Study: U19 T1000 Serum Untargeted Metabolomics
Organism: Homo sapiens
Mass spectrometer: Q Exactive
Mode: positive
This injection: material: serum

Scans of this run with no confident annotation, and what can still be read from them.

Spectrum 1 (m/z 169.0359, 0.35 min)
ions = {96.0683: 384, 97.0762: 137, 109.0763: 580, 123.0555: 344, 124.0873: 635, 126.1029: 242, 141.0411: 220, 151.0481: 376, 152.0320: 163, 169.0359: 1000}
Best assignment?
Ion formula C5H5N4O3+; adduct and structure open. Some main peaks are unassigned, so the spectrum may be mixed.

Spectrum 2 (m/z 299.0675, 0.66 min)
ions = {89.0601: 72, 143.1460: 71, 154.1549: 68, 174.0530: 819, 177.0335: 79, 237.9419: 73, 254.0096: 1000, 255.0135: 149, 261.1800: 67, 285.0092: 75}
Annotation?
Neutral losses: C2H7N to 254.0096. By mass alone: 89.0601 C4H9O2+. No formula scored well. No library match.

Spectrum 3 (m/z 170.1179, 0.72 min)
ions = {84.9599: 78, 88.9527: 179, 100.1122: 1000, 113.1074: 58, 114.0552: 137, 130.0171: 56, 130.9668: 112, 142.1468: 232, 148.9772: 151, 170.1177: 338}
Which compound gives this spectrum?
Best ion formula, uncertain: C9H16NO2+. Confidence 0.88.
Fragment ions: 170.1177 = C9H16NO2+ precursor | 114.0552 = C5H8NO2+ (loss of C4H8) | 100.1122 = C6H14N+ (loss of C3H2O2)
